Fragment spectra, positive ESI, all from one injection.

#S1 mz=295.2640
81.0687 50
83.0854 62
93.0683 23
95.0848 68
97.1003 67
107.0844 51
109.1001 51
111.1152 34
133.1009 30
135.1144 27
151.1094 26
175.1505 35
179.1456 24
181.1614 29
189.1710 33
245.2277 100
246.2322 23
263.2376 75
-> Ion formula C19H35O2+; adduct and structure open. RT = 7.9 min

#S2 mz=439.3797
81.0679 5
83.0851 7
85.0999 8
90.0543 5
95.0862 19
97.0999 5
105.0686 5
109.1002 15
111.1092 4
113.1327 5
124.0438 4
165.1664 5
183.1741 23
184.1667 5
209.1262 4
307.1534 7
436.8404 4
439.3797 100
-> Tentative composition C27H51O4+. RT = 8.8 min

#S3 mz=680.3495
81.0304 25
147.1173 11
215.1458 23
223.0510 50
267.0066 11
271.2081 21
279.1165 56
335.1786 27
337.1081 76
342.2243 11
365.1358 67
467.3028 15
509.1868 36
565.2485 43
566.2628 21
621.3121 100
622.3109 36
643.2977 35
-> Fragments with one fitting formula: 147.1173 C11H15+. No formula scored well. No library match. RT = 8.2 min

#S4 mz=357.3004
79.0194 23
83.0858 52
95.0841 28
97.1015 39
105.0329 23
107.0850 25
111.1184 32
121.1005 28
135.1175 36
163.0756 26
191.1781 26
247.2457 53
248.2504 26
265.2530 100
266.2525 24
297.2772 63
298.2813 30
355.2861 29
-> Tentatively the lipid MG 18:1 (C21H40O4, [M+H]+). RT = 7.8 min

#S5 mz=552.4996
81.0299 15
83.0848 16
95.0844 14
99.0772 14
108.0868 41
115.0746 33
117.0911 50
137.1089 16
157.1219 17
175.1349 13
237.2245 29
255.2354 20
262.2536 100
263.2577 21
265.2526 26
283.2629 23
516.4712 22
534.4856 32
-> Tentative composition C34H66NO4+. RT = 9.0 min.
Peaks: 283.2629: C18H35O2+; 265.2526: C18H33O+; 262.2536: C18H32N+; 175.1349: C12H17N+•; 157.1219: C9H17O2+; 117.0911: C6H13O2+; 115.0746: C6H11O2+; 83.0848: C6H11+

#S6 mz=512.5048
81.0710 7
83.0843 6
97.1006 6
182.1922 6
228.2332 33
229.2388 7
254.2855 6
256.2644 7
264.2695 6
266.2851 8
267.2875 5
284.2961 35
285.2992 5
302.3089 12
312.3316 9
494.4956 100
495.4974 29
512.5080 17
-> Tentatively the lipid Cer 32:0;O2 (C32H65NO3, [M+H]+). RT = 9.5 min.
Peaks: 512.5080: precursor; 494.4956: C32H64NO2+ (loss of H2O); 284.2961: C18H38NO+; 266.2851: C18H36N+; 264.2695: C18H34N+; 256.2644: C16H34NO+; 254.2855: C17H36N+; 228.2332: C14H30NO+; 97.1006: C7H13+

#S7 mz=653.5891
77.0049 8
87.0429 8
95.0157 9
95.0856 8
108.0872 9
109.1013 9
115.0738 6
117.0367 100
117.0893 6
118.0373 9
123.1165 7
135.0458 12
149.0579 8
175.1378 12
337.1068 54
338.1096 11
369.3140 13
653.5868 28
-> Fragments with one fitting formula: 123.1165 C9H15+, 109.1013 C8H13+, 95.0856 C7H11+. No formula scored well. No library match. RT = 7.4 min

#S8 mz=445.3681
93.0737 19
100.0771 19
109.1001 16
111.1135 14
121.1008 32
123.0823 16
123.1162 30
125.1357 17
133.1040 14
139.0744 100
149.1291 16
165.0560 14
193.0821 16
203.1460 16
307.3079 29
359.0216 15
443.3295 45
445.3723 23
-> Ion formula C29H49O3+; adduct and structure open. A better scan would help confirm this. Some main peaks are unassigned, so the spectrum may be mixed. RT = 9.2 min

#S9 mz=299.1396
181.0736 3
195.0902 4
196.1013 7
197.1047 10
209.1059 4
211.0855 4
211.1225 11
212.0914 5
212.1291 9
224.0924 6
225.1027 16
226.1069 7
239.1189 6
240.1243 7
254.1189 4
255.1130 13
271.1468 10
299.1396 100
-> Ion formula C17H19N2O3+; adduct and structure open. RT = 7.8 min

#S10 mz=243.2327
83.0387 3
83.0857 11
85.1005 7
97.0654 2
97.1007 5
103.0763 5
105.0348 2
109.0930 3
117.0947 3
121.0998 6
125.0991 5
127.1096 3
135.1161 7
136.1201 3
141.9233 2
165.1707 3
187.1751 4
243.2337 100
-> Fragments with one fitting formula: 97.1007 C7H13+, 85.1005 C6H13+, 83.0857 C6H11+. No formula scored well. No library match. RT = 7.7 min

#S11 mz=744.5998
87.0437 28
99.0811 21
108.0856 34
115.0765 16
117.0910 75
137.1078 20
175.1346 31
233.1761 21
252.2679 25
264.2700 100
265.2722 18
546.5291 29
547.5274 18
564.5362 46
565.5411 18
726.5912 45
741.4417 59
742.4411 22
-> C42H82NO9+; most likely C42H81NO9 as [M+H]+. No structure assigned. RT = 9.3 min.
Peaks: 726.5912: C42H80NO8+ (loss of H2O); 564.5362: C36H70NO3+; 264.2700: C18H34N+; 252.2679: C17H34N+; 233.1761: C12H25O4+; 117.0910: C6H13O2+; 115.0765: C6H11O2+; 99.0811: C6H11O+; 87.0437: C4H7O2+

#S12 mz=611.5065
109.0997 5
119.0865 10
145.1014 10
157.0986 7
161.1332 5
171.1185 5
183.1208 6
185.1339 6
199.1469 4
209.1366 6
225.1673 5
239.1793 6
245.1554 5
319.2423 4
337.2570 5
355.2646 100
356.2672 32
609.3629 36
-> Tentative composition C40H67O4+. RT = 8.8 min.
Peaks: 355.2646: C24H35O2+; 319.2423: C24H31+; 239.1793: C18H23+; 161.1332: C12H17+; 145.1014: C11H13+; 119.0865: C9H11+

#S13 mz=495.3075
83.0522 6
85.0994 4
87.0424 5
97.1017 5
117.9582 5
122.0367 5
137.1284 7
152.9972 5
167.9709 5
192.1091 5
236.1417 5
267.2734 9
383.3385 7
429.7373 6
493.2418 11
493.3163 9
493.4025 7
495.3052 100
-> Fragments with one fitting formula: 97.1017 C7H13+. No formula scored well. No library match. RT = 8.2 min

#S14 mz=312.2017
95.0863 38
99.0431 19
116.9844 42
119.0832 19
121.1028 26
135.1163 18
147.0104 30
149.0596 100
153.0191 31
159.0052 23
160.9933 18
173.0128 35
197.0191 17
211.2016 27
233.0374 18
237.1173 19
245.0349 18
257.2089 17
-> Fragments with one fitting formula: 95.0863 C7H11+. No formula scored well. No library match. RT = 9.4 min

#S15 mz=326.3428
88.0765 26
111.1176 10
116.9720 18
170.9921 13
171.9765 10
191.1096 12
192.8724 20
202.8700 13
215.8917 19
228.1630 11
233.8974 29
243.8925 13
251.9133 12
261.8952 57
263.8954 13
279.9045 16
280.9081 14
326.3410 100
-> Fragments with one fitting formula: 111.1176 C8H15+, 88.0765 C4H10NO+. No formula scored well. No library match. RT = 8.4 min

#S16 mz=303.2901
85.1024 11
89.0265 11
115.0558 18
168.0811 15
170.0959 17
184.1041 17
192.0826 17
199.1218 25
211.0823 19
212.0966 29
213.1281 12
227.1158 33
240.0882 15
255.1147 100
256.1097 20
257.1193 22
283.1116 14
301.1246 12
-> Tentative composition C18H39O3+. This ion alone may not settle the call. Some main peaks are unassigned, so the spectrum may be mixed. RT = 7.9 min

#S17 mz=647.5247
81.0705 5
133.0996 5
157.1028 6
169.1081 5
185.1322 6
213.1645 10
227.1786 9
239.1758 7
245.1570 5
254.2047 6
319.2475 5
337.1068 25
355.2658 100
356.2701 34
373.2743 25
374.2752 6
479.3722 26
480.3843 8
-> C40H71O6+; most likely C40H70O6 as [M+H]+. No structure assigned. RT = 8.8 min

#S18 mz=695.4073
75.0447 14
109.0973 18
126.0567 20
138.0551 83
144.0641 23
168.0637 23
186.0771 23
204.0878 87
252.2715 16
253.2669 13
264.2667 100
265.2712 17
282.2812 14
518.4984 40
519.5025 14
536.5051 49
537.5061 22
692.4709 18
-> Fragments with one fitting formula: 138.0551 C7H8NO2+, 75.0447 C3H7O2+. No formula scored well. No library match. RT = 7.6 min

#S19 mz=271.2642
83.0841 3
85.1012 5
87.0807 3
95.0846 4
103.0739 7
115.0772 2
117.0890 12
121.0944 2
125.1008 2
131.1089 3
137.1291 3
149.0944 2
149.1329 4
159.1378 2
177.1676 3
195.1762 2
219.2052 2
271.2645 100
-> Ion formula C17H35O2+; adduct and structure open. RT = 8.3 min

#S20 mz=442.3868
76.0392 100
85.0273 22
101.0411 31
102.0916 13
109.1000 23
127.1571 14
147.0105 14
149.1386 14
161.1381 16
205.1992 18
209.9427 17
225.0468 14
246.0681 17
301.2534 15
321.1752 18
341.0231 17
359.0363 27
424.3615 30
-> Fragments with one fitting formula: 102.0916 C5H12NO+, 76.0392 C2H6NO2+. No formula scored well. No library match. RT = 8.4 min

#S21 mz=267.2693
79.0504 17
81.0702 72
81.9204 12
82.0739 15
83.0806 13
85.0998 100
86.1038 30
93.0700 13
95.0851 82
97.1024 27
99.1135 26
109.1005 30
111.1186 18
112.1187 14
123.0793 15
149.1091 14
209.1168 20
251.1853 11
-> Ion formula C18H35O+; adduct and structure open. This ion alone may not settle the call. RT = 7.9 min

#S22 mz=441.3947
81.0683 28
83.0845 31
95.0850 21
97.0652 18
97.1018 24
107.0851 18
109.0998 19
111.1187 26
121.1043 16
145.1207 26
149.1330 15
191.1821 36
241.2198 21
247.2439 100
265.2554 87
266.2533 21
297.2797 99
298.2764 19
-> Fragments with one fitting formula: 149.1330 C11H17+, 107.0851 C8H11+, 97.1018 C7H13+, 97.0652 C6H9O+, 95.0850 C7H11+. No formula scored well. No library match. RT = 9.4 min

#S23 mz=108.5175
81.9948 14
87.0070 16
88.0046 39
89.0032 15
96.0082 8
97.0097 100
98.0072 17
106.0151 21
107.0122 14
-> No formula scored well. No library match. RT = 7.1 min

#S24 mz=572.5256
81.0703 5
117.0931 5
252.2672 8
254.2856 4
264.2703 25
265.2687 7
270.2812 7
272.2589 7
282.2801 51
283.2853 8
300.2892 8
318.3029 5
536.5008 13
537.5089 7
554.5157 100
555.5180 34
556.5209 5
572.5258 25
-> C34H70NO5+; most likely C34H69NO5 as [M+H]+. No structure assigned. A better scan would help confirm this. RT = 9.0 min.
Peaks: 572.5258: precursor; 554.5157: C34H68NO4+ (loss of H2O); 300.2892: C18H38NO2+; 282.2801: C18H36NO+; 272.2589: C16H34NO2+; 254.2856: C17H36N+; 81.0703: C6H9+

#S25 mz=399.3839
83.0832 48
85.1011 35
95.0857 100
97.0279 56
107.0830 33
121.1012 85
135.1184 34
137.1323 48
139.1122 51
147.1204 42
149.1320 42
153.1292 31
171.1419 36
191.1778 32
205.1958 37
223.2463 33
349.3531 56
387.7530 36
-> Tentative composition C25H51O3+. RT = 8.8 min

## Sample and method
Species: Homo sapiens
MS platform: maXis
Treatment: antibiotic use: <1 week
Material: stool
Clinical group: rotavirus vaccine responder
Extract: 90% ethanol
Cesarean delivery: No
Title: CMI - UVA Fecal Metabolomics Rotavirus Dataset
Tags: CMI, GNPS, Fecal, Metabolomics
